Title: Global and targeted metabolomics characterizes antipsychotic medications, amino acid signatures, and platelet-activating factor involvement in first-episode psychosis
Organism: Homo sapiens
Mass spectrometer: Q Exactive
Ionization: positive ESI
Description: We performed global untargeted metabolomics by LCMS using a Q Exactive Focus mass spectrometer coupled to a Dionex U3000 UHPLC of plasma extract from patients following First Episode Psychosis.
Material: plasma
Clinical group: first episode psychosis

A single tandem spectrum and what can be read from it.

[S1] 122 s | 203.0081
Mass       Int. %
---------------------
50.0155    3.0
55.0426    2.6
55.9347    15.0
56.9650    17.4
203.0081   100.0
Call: Likely inorganic or metal-containing ion.
